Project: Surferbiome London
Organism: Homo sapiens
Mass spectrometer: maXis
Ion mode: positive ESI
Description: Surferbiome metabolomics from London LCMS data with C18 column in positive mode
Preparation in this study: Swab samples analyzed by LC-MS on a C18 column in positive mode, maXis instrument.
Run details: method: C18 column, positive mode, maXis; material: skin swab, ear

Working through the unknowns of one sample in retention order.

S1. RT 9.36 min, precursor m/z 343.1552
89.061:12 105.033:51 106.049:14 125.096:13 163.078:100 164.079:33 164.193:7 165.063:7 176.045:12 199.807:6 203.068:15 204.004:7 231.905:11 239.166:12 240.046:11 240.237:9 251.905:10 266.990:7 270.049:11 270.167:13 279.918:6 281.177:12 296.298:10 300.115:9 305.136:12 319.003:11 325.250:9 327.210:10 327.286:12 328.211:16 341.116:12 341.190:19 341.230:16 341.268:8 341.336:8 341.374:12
Ion formula C20H23O5+; adduct and structure open. Some main peaks are unassigned, so the spectrum may be mixed.

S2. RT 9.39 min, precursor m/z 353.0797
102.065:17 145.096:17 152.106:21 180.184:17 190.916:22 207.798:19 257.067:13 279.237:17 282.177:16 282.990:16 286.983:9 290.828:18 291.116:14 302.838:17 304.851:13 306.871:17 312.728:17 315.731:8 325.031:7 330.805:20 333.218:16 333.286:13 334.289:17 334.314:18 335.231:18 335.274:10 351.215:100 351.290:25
Small ions: 145.096 C6H13N2O2+, 102.065 C3H8N3O+. No confident formula. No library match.

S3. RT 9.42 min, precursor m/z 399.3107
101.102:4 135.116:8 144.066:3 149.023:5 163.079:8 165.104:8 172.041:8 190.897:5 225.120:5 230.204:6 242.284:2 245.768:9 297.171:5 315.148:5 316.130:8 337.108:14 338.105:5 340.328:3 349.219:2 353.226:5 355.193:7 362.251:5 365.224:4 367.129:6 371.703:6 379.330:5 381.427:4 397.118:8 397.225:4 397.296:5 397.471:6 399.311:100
Small ions: 144.066 C6H10NO3+, 135.116 C10H15+. No confident formula. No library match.

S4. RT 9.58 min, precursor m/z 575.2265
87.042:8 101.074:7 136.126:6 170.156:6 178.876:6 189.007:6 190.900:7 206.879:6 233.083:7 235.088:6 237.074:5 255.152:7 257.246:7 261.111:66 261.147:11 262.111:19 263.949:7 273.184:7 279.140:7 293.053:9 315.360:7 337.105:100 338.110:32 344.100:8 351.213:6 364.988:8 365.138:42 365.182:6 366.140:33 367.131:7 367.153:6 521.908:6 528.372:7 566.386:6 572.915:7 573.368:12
Best ion formula, uncertain: C31H36NaO9+. A better scan would help confirm this.
Peak assignments: 261.111: C15H17O4+; 261.147: C16H21O3+; 273.184: C18H25O2+; 365.138: C22H21O5+; 367.131: C23H20NaO3+; 367.153: C22H23O5+

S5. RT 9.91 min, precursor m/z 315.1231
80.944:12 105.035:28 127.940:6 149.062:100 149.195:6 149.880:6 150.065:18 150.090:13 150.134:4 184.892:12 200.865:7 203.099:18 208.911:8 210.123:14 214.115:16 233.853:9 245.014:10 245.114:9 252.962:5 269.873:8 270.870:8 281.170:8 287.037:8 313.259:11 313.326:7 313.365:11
Best ion formula, uncertain: C18H19O5+. A better scan would help confirm this. Some main peaks are unassigned, so the spectrum may be mixed.
